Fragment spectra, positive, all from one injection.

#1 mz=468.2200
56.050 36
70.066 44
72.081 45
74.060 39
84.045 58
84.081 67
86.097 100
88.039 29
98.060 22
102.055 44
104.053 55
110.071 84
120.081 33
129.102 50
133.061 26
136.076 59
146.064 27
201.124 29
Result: Candidate ion formulas, none certain: C18H34N3O11+, score 0.08. Low-mass fragments fit 129.102 C6H13N2O+, 120.081 C8H10N+, 110.071 C5H8N3+, 102.055 C4H8NO2+, 98.060 C5H8NO+, 88.039 C3H6NO2+, 86.097 C5H12N+, 84.081 C5H10N+, 84.045 C4H6NO+, 74.060 C3H8NO+, 72.081 C4H10N+, 70.066 C4H8N+, 56.050 C3H6N+. Possible markers: 120.081 (phenylalanine immonium), 110.071 (histidine immonium), 86.097 (leucine or isoleucine immonium). RT 2.0 min.

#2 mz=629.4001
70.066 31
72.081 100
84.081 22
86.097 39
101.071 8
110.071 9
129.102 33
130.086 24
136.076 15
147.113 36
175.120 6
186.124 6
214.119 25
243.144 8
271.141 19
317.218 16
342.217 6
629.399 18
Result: C28H53N8O8+; most likely C28H52N8O8 as [M+H]+. No structure assigned. Confidence 0.77. RT 2.1 min.
Peak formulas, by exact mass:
  m/z 70.066 C4H8N+
  m/z 72.081 C4H10N+
  m/z 84.081 C5H10N+
  m/z 86.097 C5H12N+
  m/z 101.071 C4H9N2O+
  m/z 110.071 C5H8N3+
  m/z 129.102 C6H13N2O+
  m/z 130.086 C6H12NO2+
  m/z 136.076 C8H10NO+
  m/z 147.113 C6H15N2O2+
  m/z 175.120 C6H15N4O2+
  m/z 186.124 C8H16N3O2+
  m/z 214.119 C9H16N3O3+
  m/z 629.399 C28H53N8O8+ (precursor)

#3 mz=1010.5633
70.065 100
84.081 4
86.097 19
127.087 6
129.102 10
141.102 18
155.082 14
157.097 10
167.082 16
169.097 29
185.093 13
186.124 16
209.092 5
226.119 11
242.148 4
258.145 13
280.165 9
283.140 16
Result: C44H76N13O14+; most likely C44H75N13O14 as [M+H]+. No structure assigned. Confidence 0.89. RT 2.1 min.
Peak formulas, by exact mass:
  m/z 70.065 C4H8N+
  m/z 84.081 C5H10N+
  m/z 86.097 C5H12N+
  m/z 127.087 C6H11N2O+
  m/z 129.102 C6H13N2O+
  m/z 141.102 C7H13N2O+
  m/z 155.082 C7H11N2O2+
  m/z 157.097 C7H13N2O2+
  m/z 167.082 C8H11N2O2+
  m/z 169.097 C8H13N2O2+
  m/z 185.093 C8H13N2O3+
  m/z 186.124 C8H16N3O2+
  m/z 209.092 C10H13N2O3+
  m/z 226.119 C10H16N3O3+
  m/z 258.145 C11H20N3O4+
  m/z 280.165 C14H22N3O3+

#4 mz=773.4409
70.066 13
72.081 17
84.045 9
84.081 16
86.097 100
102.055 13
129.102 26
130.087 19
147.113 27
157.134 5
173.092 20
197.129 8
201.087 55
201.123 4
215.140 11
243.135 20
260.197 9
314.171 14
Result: Ion formula probably C34H61N8O12+. Confidence 0.59. RT 2.4 min.
Peak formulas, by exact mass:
  m/z 70.066 C4H8N+
  m/z 72.081 C4H10N+
  m/z 84.045 C4H6NO+
  m/z 84.081 C5H10N+
  m/z 86.097 C5H12N+
  m/z 102.055 C4H8NO2+
  m/z 129.102 C6H13N2O+
  m/z 130.087 C6H12NO2+
  m/z 147.113 C6H15N2O2+
  m/z 157.134 C8H17N2O+
  m/z 173.092 C7H13N2O3+
  m/z 197.129 C10H17N2O2+
  m/z 201.087 C8H13N2O4+
  m/z 201.123 C9H17N2O3+
  m/z 215.140 C10H19N2O3+
  m/z 260.197 C12H26N3O3+
  m/z 314.171 C14H24N3O5+

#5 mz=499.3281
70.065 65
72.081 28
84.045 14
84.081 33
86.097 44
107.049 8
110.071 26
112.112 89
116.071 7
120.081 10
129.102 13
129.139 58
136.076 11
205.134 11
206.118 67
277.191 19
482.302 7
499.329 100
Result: Ion formula probably C28H43N4O4+. Confidence 0.59. RT 2.4 min.
Peak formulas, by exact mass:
  m/z 70.065 C4H8N+
  m/z 72.081 C4H10N+
  m/z 84.045 C4H6NO+
  m/z 84.081 C5H10N+
  m/z 86.097 C5H12N+
  m/z 107.049 C7H7O+
  m/z 110.071 C5H8N3+
  m/z 112.112 C7H14N+
  m/z 116.071 C5H10NO2+
  m/z 120.081 C8H10N+
  m/z 129.102 C6H13N2O+
  m/z 129.139 C7H17N2+
  m/z 136.076 C8H10NO+
  m/z 205.134 C12H17N2O+
  m/z 206.118 C12H16NO2+
  m/z 277.191 C16H25N2O2+
  m/z 482.302 C28H40N3O4+ loss of NH3
  m/z 499.329 C28H43N4O4+ (precursor)
Candidates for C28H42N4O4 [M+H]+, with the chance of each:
  O=C(CCc1ccccc1O)NCCCNCCCCNCCCNC(=O)CCc1ccccc1O, p=0.11
  NCCCN(CCCCN(CCCN)C(=O)CCc1ccc(O)cc1)C(=O)CCc1ccc(O)cc1 (in silico), p=0.05
  NCCCNCCCCN(CCCNC(=O)CCc1ccc(O)cc1)C(=O)CCc1ccc(O)cc1 (in silico), p=0.03
  other, p=0.81

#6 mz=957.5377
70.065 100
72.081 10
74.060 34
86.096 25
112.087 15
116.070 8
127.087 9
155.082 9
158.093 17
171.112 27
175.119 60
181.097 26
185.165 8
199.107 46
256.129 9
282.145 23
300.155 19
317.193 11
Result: Low-mass fragments fit 158.093 C6H12N3O2+, 155.082 C7H11N2O2+, 127.087 C6H11N2O+, 116.070 C5H10NO2+, 112.087 C5H10N3+, 86.096 C5H12N+, 74.060 C3H8NO+, 72.081 C4H10N+, 70.065 C4H8N+. Possible markers: 86.096 (leucine or isoleucine immonium), 70.065 (proline immonium). RT 2.5 min.

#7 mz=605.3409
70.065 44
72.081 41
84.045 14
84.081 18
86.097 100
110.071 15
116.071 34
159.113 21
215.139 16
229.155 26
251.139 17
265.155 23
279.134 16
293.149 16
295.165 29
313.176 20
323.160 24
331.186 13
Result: C27H49N4O11+; most likely C27H48N4O11 as [M+H]+. No structure assigned. A better scan would help confirm this. Confidence 0.81. RT 2.8 min.
Peak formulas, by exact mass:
  m/z 70.065 C4H8N+
  m/z 72.081 C4H10N+
  m/z 84.045 C4H6NO+
  m/z 84.081 C5H10N+
  m/z 86.097 C5H12N+
  m/z 110.071 C5H8N3+
  m/z 116.071 C5H10NO2+
  m/z 159.113 C7H15N2O2+
  m/z 215.139 C10H19N2O3+
  m/z 229.155 C11H21N2O3+
  m/z 251.139 C13H19N2O3+
  m/z 265.155 C14H21N2O3+
  m/z 279.134 C14H19N2O4+
  m/z 293.149 C15H21N2O4+
  m/z 295.165 C15H23N2O4+
  m/z 313.176 C15H25N2O5+
  m/z 323.160 C16H23N2O5+
  m/z 331.186 C15H27N2O6+

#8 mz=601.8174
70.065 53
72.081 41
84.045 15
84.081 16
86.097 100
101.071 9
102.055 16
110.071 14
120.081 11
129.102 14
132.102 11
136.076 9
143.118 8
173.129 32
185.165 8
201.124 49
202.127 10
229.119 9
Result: Low-mass fragments fit 173.129 C8H17N2O2+, 136.076 C8H10NO+, 132.102 C6H14NO2+, 129.102 C6H13N2O+, 120.081 C8H10N+, 110.071 C5H8N3+, 102.055 C4H8NO2+, 101.071 C4H9N2O+, 86.097 C5H12N+, 84.081 C5H10N+, 84.045 C4H6NO+, 72.081 C4H10N+, 70.065 C4H8N+. Possible markers: 86.097 (leucine or isoleucine immonium), 84.081 (lysine or pipecolate immonium), 70.065 (proline immonium). RT 2.9 min.

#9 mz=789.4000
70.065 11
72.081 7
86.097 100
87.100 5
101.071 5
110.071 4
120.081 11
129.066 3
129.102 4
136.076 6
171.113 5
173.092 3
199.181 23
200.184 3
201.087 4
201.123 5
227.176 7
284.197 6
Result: Low-mass fragments fit 136.076 C8H10NO+, 120.081 C8H10N+, 101.071 C4H9N2O+, 86.097 C5H12N+, 72.081 C4H10N+, 70.065 C4H8N+. Possible markers: 86.097 (leucine or isoleucine immonium). RT 2.9 min.

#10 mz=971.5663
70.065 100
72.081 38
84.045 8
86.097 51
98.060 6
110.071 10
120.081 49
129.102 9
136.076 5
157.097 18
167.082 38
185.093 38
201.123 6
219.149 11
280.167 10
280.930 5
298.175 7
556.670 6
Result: Ion formula probably C46H75N12O11+. Confidence 0.64. RT 3.1 min.
Peak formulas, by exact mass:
  m/z 70.065 C4H8N+
  m/z 72.081 C4H10N+
  m/z 84.045 C4H6NO+
  m/z 86.097 C5H12N+
  m/z 98.060 C5H8NO+
  m/z 110.071 C5H8N3+
  m/z 120.081 C8H10N+
  m/z 129.102 C6H13N2O+
  m/z 136.076 C8H10NO+
  m/z 157.097 C7H13N2O2+
  m/z 167.082 C8H11N2O2+
  m/z 185.093 C8H13N2O3+
  m/z 201.123 C9H17N2O3+
  m/z 219.149 C13H19N2O+
  m/z 280.167 C14H22N3O3+

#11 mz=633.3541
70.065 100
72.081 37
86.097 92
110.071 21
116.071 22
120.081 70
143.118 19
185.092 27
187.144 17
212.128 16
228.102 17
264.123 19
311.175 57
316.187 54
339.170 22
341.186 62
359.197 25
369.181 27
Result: Low-mass fragments fit 143.118 C7H15N2O+, 120.081 C8H10N+, 116.071 C5H10NO2+, 110.071 C5H8N3+, 86.097 C5H12N+, 72.081 C4H10N+, 70.065 C4H8N+. Possible markers: 120.081 (phenylalanine immonium), 110.071 (histidine immonium), 86.097 (leucine or isoleucine immonium). RT 3.4 min.

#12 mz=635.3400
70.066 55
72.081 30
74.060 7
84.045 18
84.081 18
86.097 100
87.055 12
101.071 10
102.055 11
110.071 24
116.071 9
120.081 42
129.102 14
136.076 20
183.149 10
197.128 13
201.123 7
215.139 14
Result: Low-mass fragments fit 136.076 C8H10NO+, 129.102 C6H13N2O+, 120.081 C8H10N+, 116.071 C5H10NO2+, 110.071 C5H8N3+, 102.055 C4H8NO2+, 101.071 C4H9N2O+, 87.055 C3H7N2O+, 86.097 C5H12N+, 84.081 C5H10N+, 84.045 C4H6NO+, 74.060 C3H8NO+, 72.081 C4H10N+, 70.066 C4H8N+. Possible markers: 136.076 (tyrosine immonium), 120.081 (phenylalanine immonium), 110.071 (histidine immonium). RT 3.5 min.

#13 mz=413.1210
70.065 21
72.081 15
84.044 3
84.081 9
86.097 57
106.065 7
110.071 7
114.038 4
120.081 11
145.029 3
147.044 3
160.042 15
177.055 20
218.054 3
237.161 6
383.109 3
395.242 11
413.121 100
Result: Candidate ion formulas, none certain: C18H25N2O5S2+, score 0.16. Low-mass fragments fit 120.081 C8H10N+, 110.071 C5H8N3+, 106.065 C7H8N+, 86.097 C5H12N+, 84.081 C5H10N+, 84.044 C4H6NO+, 72.081 C4H10N+, 70.065 C4H8N+. Possible markers: 120.081 (phenylalanine immonium), 86.097 (leucine or isoleucine immonium), 84.081 (lysine or pipecolate immonium). RT 3.5 min.

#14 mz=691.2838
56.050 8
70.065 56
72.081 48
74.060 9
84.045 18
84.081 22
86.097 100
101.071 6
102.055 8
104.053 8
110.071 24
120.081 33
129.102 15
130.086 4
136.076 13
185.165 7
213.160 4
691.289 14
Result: Ion formula probably C35H44N2NaO11+. Another ion of the same compound would help confirm this. Confidence 0.68. RT 3.5 min.
Peak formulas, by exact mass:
  m/z 56.050 C3H6N+
  m/z 70.065 C4H8N+
  m/z 72.081 C4H10N+
  m/z 74.060 C3H8NO+
  m/z 84.045 C4H6NO+
  m/z 84.081 C5H10N+
  m/z 86.097 C5H12N+
  m/z 101.071 C4H9N2O+
  m/z 102.055 C4H8NO2+
  m/z 120.081 C8H10N+
  m/z 129.102 C6H13N2O+
  m/z 136.076 C8H10NO+
  m/z 185.165 C10H21N2O+
  m/z 691.289 C35H44N2NaO11+ (precursor)

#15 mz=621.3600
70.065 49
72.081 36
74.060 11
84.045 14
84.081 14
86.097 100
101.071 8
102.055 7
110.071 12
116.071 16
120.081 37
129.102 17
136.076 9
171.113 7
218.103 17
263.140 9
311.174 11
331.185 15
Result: Candidate ion formulas, none certain: C29H53N2O12+, score 0.29. Low-mass fragments fit 171.113 C8H15N2O2+, 136.076 C8H10NO+, 120.081 C8H10N+, 116.071 C5H10NO2+, 110.071 C5H8N3+, 102.055 C4H8NO2+, 101.071 C4H9N2O+, 86.097 C5H12N+, 84.081 C5H10N+, 84.045 C4H6NO+, 74.060 C3H8NO+, 72.081 C4H10N+, 70.065 C4H8N+. Possible markers: 120.081 (phenylalanine immonium), 86.097 (leucine or isoleucine immonium), 70.065 (proline immonium). RT 3.5 min.

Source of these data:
Species: Mus musculus
MS platform: Q Exactive
Study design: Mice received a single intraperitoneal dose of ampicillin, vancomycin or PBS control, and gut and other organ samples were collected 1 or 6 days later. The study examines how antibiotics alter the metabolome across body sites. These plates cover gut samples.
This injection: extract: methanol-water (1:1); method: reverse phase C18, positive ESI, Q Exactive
Title: ABX 3D Mouse Plates 1-16
